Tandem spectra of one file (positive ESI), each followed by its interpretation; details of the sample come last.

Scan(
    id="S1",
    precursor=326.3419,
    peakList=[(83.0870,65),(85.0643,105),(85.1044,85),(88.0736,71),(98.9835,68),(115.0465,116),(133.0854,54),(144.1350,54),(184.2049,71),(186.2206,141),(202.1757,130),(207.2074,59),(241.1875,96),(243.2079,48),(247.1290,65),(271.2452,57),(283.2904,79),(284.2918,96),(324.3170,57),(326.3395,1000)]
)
Tentative composition C21H44NO+. A better scan would help confirm this. RT = 8.3 min

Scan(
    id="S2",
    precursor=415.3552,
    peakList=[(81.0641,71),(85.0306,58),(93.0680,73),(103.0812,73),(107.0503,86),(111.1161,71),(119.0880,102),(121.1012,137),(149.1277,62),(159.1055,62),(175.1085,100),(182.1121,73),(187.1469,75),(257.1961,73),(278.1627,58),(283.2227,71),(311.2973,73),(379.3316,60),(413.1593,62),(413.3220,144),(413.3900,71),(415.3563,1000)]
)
Tentative composition C28H47O2+. A better scan would help confirm this. RT = 8.3 min

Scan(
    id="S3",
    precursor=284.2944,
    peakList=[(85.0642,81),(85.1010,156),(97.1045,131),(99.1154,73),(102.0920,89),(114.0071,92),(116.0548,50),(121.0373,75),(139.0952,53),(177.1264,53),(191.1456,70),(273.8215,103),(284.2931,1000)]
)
C18H38NO+; most likely C18H37NO as [M+H]+. No structure assigned. RT = 8.3 min

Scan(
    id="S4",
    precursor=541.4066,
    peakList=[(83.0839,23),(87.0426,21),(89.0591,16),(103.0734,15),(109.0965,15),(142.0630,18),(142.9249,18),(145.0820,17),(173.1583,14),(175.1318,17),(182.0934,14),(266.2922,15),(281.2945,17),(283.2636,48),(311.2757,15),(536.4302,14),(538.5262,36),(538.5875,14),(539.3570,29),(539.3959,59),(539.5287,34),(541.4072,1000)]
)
The ion is C29H58NaO7+. This ion alone may not settle the call. RT = 8.6 min

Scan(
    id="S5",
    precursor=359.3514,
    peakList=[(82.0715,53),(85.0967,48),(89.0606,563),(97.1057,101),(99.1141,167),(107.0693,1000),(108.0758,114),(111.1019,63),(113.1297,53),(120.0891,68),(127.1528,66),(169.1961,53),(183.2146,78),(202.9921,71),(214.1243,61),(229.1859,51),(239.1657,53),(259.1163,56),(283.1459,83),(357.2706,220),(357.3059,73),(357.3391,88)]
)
C22H47O3+; most likely C22H46O3 as [M+H]+. No structure assigned. A better scan would help confirm this. (p = 0.92). RT = 8.6 min.
Peak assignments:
- m/z 107.0693 C4H11O3+
- m/z 169.1961 C12H25+
Structure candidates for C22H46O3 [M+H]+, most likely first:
- 46% 2-(2-octadecoxyethoxy)ethanol, CCCCCCCCCCCCCCCCCCOCCOCCO
- 3% 2-[2-(16-methylheptadecoxy)ethoxy]ethanol, CC(C)CCCCCCCCCCCCCCCOCCOCCO
- 3% 2-methoxy-3-octadecoxypropan-1-ol, CCCCCCCCCCCCCCCCCCOCC(CO)OC
- 48% none of these

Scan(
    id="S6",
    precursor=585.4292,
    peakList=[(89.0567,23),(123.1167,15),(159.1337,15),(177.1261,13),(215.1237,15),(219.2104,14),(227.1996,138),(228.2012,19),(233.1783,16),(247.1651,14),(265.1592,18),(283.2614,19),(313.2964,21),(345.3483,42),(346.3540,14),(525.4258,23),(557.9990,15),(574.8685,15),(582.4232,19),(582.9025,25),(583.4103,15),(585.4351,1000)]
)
Tentative composition C31H62NaO8+. A better scan would help confirm this. (p = 0.79). RT = 8.5 min.
Peak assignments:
- m/z 123.1167 C9H15+
- m/z 215.1237 C9H20NaO4+
- m/z 219.2104 C16H27+
- m/z 227.1996 C14H27O2+
- m/z 283.2614 C18H35O2+
- m/z 585.4351 precursor

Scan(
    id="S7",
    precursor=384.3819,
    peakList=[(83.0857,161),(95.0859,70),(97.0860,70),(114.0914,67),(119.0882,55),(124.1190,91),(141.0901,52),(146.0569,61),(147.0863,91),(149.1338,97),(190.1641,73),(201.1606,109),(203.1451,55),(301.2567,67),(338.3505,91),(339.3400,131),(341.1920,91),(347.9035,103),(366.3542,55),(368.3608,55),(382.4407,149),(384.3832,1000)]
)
Tentative composition C24H50NO2+. A better scan would help confirm this. RT = 8.6 min

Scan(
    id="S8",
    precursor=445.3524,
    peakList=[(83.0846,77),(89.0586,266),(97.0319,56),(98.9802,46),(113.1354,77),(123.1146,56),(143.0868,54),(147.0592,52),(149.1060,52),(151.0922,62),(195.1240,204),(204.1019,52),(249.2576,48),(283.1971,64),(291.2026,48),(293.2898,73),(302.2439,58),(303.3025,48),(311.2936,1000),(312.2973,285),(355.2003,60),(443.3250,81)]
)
Tentative composition C25H49O6+. (p = 0.61). RT = 8.5 min.
Peak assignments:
- m/z 83.0846 C6H11+
- m/z 249.2576 C18H33+
- m/z 303.3025 C22H39+
- m/z 311.2936 C20H39O2+

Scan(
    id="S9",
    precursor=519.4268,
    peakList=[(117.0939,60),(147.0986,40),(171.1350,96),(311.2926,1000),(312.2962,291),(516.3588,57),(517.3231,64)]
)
Tentative composition C29H59O7+. This ion alone may not settle the call. (p = 0.67). RT = 8.6 min.
Peak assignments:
- m/z 311.2926 C20H39O2+

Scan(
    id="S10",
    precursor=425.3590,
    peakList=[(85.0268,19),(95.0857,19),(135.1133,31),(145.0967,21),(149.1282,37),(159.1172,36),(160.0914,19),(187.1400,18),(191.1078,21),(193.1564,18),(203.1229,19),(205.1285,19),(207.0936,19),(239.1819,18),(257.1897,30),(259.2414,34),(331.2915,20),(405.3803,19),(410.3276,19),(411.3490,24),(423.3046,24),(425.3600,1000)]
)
Tentative composition C26H49O4+. A better scan would help confirm this. RT = 8.6 min

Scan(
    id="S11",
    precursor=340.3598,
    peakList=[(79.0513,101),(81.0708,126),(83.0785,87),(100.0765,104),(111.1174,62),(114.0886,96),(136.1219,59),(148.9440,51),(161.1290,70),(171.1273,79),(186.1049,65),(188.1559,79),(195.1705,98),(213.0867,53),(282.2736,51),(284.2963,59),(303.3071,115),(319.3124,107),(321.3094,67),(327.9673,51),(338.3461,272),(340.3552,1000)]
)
Tentative composition C22H46NO+. A better scan would help confirm this. RT = 8.5 min

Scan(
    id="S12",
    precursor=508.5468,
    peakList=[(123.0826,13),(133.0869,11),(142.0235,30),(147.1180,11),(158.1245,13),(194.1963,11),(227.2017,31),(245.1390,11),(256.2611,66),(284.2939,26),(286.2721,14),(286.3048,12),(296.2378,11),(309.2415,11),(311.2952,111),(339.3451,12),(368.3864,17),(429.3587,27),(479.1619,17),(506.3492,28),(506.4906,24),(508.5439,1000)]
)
Tentative composition C34H70NO+. A better scan would help confirm this. RT = 8.6 min

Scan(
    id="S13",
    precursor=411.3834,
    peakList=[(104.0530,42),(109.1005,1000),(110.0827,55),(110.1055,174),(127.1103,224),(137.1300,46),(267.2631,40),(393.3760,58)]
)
C26H51O3+; most likely C26H50O3 as [M+H]+. No structure assigned. A better scan would help confirm this. (p = 0.76). RT = 8.4 min.
Peak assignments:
- m/z 109.1005 C8H13+
- m/z 127.1103 C8H15O+
Structure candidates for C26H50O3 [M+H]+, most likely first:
- 13% 4-(oxolan-2-yl)butan-2-yl octadecanoate, CCCCCCCCCCCCCCCCCC(=O)OC(C)CCC1CCCO1
- 3% octyl (Z,12R)-12-hydroxyoctadec-9-enoate, CCCCCCCCOC(=O)CCCCCCCC=CCC(O)CCCCCC
- 84% none of these

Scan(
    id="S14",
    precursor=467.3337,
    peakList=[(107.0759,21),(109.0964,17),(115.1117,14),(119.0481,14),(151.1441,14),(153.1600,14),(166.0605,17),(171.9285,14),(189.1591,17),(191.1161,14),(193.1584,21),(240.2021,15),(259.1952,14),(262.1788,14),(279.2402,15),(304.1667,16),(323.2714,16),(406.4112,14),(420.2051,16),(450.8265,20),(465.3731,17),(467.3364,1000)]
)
Tentative composition C25H48NaO6+. This ion alone may not settle the call. RT = 8.5 min

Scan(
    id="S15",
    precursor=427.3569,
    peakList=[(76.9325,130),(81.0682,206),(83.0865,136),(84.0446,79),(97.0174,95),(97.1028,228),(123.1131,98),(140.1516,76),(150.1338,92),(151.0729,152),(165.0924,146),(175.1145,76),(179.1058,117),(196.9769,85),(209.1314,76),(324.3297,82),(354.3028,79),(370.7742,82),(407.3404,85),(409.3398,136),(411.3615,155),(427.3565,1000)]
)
Tentative composition C29H47O2+. A better scan would help confirm this. RT = 8.4 min

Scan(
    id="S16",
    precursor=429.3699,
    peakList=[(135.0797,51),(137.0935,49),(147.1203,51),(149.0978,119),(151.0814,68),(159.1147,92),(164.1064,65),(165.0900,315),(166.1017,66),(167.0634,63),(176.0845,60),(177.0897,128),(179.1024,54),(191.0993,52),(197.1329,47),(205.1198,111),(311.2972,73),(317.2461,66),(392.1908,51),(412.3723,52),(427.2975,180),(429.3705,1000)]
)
The ion is C29H49O2+. A better scan would help confirm this. RT = 8.3 min

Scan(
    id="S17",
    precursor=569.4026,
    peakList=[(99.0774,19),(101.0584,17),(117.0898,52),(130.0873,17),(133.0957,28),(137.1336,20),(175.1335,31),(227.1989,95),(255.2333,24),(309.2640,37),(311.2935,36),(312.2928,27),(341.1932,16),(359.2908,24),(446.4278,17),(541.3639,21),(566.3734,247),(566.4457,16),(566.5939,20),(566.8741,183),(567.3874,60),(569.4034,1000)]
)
Tentative composition C30H58NaO8+. A better scan would help confirm this. RT = 8.6 min

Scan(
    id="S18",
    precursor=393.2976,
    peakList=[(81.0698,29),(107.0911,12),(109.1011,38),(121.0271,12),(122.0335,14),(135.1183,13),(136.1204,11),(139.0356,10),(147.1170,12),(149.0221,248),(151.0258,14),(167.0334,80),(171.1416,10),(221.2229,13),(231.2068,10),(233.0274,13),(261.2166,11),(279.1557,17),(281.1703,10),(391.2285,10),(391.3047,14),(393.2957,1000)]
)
The ion is C22H42NaO4+. This ion alone may not settle the call. RT = 8.3 min

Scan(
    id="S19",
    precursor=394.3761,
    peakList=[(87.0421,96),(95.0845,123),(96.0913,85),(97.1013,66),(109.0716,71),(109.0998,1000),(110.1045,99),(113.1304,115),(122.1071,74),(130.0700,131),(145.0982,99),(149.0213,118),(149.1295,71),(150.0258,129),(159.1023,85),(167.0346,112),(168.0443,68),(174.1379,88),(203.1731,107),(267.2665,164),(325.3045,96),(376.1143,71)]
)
Tentative composition C26H49O2+. The selected precursor is its M+1 isotope peak. (p = 0.85). RT = 8.4 min

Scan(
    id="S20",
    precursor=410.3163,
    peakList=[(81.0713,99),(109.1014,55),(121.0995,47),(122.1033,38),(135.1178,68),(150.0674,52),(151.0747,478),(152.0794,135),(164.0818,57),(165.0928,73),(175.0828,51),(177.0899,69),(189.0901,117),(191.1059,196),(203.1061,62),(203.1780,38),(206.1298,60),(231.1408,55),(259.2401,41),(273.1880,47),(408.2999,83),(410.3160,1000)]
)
Fragments with one fitting formula: 135.1178 C10H15+, 109.1014 C8H13+. Formula: undetermined. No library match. RT = 8.5 min

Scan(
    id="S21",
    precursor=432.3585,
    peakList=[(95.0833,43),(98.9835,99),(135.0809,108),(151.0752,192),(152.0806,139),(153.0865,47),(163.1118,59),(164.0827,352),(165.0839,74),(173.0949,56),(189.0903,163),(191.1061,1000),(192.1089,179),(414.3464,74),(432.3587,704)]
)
Tentative composition C28H47O3+. The selected precursor is its M+1 isotope peak. (p = 0.52). RT = 8.4 min

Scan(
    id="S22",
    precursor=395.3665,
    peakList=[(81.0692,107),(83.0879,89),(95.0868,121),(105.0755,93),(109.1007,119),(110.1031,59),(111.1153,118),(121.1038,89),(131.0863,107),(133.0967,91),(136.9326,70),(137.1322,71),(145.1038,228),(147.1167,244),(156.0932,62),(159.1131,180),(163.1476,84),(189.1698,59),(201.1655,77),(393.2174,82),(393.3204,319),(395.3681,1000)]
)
Tentative composition C29H47+. RT = 8.4 min

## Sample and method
Organism: Homo sapiens
Acquired on: maXis impact HD
Sample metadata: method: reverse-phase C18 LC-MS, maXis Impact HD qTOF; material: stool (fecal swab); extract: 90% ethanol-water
Data set: American Gut Phase 1 - Metabolomics
Tags: human, stool, fecal, metabolome
Accession: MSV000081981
